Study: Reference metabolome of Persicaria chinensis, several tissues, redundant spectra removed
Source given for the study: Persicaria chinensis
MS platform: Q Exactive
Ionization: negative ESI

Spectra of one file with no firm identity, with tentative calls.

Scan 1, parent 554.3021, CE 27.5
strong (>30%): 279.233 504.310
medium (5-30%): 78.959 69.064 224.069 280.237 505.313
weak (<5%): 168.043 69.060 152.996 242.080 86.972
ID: Probably LPC 18:2, C26H50NO7P, as [M+Cl]-. (p = 0.71).
Fragment ions: 279.233 C18H31O2-

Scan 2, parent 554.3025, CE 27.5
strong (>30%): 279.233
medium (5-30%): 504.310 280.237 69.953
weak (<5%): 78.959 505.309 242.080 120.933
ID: Probably LPC 18:2, C26H50NO7P, as [M+Cl]-. (p = 0.71).
Fragment ions: 279.233 C18H31O2-

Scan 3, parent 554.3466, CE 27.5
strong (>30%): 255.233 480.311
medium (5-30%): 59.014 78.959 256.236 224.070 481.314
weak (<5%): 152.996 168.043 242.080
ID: Probably LPC 16:0, C24H50NO7P, as [M+CH3COO]-. (p = 0.75).
Fragment ions: 480.311 C23H47NO7P- (loss of C3H6O2); 255.233 C16H31O2-; 224.070 C7H15NO5P-; 78.959 O3P-; 59.014 C2H3O2-

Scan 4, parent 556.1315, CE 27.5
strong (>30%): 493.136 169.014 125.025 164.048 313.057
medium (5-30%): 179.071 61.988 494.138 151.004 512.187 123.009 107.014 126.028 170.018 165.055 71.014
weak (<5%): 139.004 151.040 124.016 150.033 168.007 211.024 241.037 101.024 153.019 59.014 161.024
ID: Small ions: 125.025 C6H5O3-, 71.014 C3H3O2-.

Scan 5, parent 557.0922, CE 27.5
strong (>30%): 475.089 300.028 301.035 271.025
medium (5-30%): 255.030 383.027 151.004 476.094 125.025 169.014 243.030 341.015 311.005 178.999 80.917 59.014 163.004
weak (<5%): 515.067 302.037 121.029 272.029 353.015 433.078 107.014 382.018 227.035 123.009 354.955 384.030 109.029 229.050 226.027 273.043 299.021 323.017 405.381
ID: Small ions: 125.025 C6H5O3-, 59.014 C2H3O2-.

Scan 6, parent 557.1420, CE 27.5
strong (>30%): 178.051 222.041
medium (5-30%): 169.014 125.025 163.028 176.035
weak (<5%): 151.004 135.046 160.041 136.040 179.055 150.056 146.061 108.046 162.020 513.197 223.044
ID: Candidate ion formulas, none certain: C26H25N2O12- 0.70. Top candidate: [M-H]- of C26H26N2O12. Under C26H25N2O12-: peaks explained: 222.041 C10H8NO5-, 178.051 C9H8NO3-, 176.035 C9H6NO3-, 169.014 C7H5O5-, 160.041 C9H6NO2-, 136.040 C7H6NO2-, 135.046 C8H7O2-, 125.025 C6H5O3-.

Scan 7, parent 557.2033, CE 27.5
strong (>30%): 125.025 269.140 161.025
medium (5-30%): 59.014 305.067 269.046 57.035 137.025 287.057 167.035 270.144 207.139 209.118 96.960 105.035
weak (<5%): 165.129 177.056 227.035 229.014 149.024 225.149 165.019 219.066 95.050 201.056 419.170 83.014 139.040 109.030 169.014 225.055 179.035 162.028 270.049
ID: Best ion formula, uncertain: C29H33O11-. (p = 0.78).
Fragment ions: 305.067 C15H13O7-; 287.057 C15H11O6-; 269.140 C14H21O5-; 269.046 C15H9O5-; 227.035 C13H7O4-; 209.118 C12H17O3-; 207.139 C13H19O2-; 177.056 C10H9O3-; 167.035 C8H7O4-; 165.129 C11H17O-; 161.025 C9H5O3-; 137.025 C7H5O3-; 125.025 C6H5O3-; 105.035 C7H5O-; 59.014 C2H3O2-; 57.035 C3H5O-

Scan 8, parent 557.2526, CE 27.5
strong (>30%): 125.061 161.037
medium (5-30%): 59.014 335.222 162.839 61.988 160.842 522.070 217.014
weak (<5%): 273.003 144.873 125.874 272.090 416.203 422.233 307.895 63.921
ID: Small ions: 125.061 C7H9O2-, 59.014 C2H3O2-.

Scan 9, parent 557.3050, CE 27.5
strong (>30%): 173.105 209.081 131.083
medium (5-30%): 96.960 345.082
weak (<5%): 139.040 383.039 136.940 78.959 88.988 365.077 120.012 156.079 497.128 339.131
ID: Small ions: 173.105 C6H13N4O2-, 131.083 C5H11N2O2-.

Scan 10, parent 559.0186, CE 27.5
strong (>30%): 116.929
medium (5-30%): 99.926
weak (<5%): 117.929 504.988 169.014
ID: Reads as inorganic or metal-containing ion. (p = 0.65)

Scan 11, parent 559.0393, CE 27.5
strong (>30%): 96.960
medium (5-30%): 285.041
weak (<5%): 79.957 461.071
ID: Reads as inorganic or metal-containing ion. (p = 0.80)

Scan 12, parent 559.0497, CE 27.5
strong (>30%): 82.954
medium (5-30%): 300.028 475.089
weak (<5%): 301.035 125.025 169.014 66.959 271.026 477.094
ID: Candidate ion formulas, none certain: C22H20ClO15- 0.08.

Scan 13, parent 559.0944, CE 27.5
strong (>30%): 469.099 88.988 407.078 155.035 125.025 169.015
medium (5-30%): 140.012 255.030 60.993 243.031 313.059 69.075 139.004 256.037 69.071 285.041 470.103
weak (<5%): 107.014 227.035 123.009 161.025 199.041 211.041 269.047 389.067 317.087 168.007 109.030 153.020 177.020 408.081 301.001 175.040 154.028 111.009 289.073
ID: Small ions: 155.035 C7H7O4-, 125.025 C6H5O3-, 69.071 C5H9-.

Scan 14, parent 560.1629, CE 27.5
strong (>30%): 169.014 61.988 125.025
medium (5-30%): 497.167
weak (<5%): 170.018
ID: Small ions: 125.025 C6H5O3-. Candidate ion formulas, none certain: C27H31ClN3O6S- 0.14.

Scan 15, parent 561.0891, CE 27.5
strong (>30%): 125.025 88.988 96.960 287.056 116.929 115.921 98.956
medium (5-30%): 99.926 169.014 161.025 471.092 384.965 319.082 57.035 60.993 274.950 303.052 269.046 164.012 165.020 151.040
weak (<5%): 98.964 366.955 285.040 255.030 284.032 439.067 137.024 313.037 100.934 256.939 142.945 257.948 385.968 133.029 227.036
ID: Best ion formula, uncertain: C25H21O15-. (p = 0.59).
Fragment ions: 471.092 C23H19O11- (loss of C2H2O4); 319.082 C16H15O7-; 303.052 C15H11O7-; 287.056 C15H11O6-; 285.040 C15H9O6-; 269.046 C15H9O5-; 169.014 C7H5O5-; 165.020 C8H5O4-; 161.025 C9H5O3-; 151.040 C8H7O3-; 125.025 C6H5O3-; 88.988 C2HO4-; 60.993 CHO3-; 57.035 C3H5O-

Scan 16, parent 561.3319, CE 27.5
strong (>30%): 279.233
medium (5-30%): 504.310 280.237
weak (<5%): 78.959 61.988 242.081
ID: Best ion formula, uncertain: C27H50N2O8P-. (p = 0.50).
Possible structures for C27H51N2O8P [M-H]- (probability): CCCCCC=CCC=CCCCCCCCC(=O)OCC(COP(=O)(O)OCCN(C)C)OC(=O)NC (in silico): 0.13; not listed: 0.87
Fragment ions: 504.310 C25H47NO7P- (loss of C2H3NO); 279.233 C18H31O2-; 78.959 O3P-
